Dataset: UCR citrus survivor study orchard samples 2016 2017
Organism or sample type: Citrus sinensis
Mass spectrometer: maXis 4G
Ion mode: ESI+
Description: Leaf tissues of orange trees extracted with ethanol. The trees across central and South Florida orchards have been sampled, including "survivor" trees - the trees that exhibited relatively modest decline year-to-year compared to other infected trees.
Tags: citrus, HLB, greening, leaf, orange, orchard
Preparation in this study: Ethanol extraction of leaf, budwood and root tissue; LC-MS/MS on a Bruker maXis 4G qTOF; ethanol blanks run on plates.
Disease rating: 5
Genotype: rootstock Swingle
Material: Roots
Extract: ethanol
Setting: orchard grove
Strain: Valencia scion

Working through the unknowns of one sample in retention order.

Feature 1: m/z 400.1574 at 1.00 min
strong (>30%): 121.063 [C8H9O+] 400.161 [C18H26NO9+ precursor]
medium (5-30%): 103.055 [C8H7+] 112.010 122.068 145.055 152.102 153.111 171.026 [C7H7O5+] 175.015 186.047 189.008 208.001 213.013 215.014 240.084 [C11H14NO5+] 250.911 259.022 265.046 303.010 305.070 312.050 324.848 324.886 325.005 333.084 341.956 362.924 374.952 383.061 390.908 392.089 397.888
weak (<5%): 160.001 177.056 286.892
Best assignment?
Likely formula C18H25NO9 ([M+H]+, ion C18H26NO9+). Likely class: Organooxygen compounds. A better scan would help confirm this.
Ranked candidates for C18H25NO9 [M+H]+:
- CNCCc1ccc(OC2OC(COC(=O)CC(=O)O)C(O)C(O)C2O)cc1 (in silico): 0.18
- something else: 0.82

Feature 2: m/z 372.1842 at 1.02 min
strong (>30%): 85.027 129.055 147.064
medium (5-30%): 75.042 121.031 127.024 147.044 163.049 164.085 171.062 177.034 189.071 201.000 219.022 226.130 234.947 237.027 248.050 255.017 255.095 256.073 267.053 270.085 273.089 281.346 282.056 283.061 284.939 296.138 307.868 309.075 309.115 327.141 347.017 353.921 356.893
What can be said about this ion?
Ion formula C14H30NO10+; adduct and structure open. A better scan would help confirm this. Some main peaks are unassigned, so the spectrum may be mixed.

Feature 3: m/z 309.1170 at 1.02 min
strong (>30%): 129.054 [C6H9O3+] 147.064 [C6H11O4+]
medium (5-30%): 75.046 83.049 [C5H7O+] 85.022 111.042 [C6H7O2+] 121.026 129.031 134.962 137.051 148.069 159.054 163.019 163.054 190.917 200.958 227.010 232.972 233.899 234.028 237.036 251.052 253.037 262.916 267.091 273.099
weak (<5%): 147.145 259.093
Annotation?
Likely formula C12H20O9 ([M+H]+, ion C12H21O9+).
Ranked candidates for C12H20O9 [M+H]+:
- OCC1OC(OC2C3COC2C(O)CO3)C(O)C(O)C1O: 0.14
- CC1(C(=O)O)OC1CCOC1OC(CO)C(O)C(O)C1O: 0.05
- O=C(O)C1CCC(OC2OC(CO)C(O)C(O)C2O)CO1: 0.03
- something else: 0.78

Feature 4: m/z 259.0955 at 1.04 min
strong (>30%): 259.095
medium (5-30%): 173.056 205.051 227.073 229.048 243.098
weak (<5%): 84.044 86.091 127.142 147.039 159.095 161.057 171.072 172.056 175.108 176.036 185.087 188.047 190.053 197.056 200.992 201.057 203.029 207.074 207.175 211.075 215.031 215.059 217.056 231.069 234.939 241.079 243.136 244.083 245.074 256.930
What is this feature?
Ion formula probably C15H15O4+.

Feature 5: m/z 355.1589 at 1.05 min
strong (>30%): 85.026 129.054 [C6H9O3+] 147.064 [C6H11O4+] 163.060 [C6H11O5+]
medium (5-30%): 75.041 103.037 115.035 128.039 135.076 137.058 [C8H9O2+] 145.046 145.097 146.147 161.012 193.046 195.079 196.093 205.081 207.068 209.071 230.089 244.090 248.953 255.089 256.082 267.936 273.089 281.941 283.027 283.069 291.102 309.124 323.664 350.873 352.929 355.155 [C14H27O10+ precursor]
Best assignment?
Ion formula probably C14H27O10+. A better scan would help confirm this.
Ranked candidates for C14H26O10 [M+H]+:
- Ethyl rutinoside, CCOC1OC(COC2OC(C)C(O)C(O)C2O)C(O)C(O)C1O: 0.11
- CCCOC1OC(CO)C(O)C(O)C1OC1OCC(O)C(O)C1O: 0.03
- CCOC1OC(CO)C(O)CC1OC1OC(CO)C(O)C(O)C1O: 0.03
- something else: 0.83

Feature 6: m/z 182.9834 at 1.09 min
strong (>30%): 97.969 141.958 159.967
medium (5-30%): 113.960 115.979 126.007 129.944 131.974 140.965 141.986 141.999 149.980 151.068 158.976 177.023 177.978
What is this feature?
Likely inorganic or metal-containing ion.

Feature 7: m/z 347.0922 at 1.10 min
strong (>30%): 347.091 [C12H20NaO10+ precursor]
medium (5-30%): 121.027 227.050 [C8H12NaO6+] 266.057 303.105 [C11H20NaO8+ loss of CO2]
weak (<5%): 81.030 [C3H6NaO+] 93.073 118.088 127.036 [C4H8NaO3+] 138.085 140.038 155.028 170.027 185.038 189.005 193.017 193.036 200.999 [C5H6NaO7+] 211.995 227.077 234.966 [C4H4NaO10+] 236.983 [C4H6NaO10+] 243.173 251.026 256.022 261.070 261.092 [C9H18NaO7+ loss of C3H2O3] 263.072 275.048 280.947 291.105 293.036 304.986 318.991 326.994 331.058 [C11H16NaO10+ loss of CH4]
Annotation?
Ion formula probably C12H20NaO10+. A better scan would help confirm this.

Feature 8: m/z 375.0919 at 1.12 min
strong (>30%): 127.037 [C6H7O3+]
medium (5-30%): 81.032 [C5H5O+] 97.024 128.040 151.038 [C8H7O3+] 163.037 [C9H7O3+] 193.054 231.044 249.060 [C9H13O8+] 279.042 287.186 311.045 329.163 334.076 354.890 375.087 [C15H19O11+ precursor]
weak (<5%): 85.029 [C4H5O2+] 105.019 [C3H5O4+] 149.044 [C5H9O5+] 203.024 338.033
What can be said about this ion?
Ion formula probably C15H19O11+.
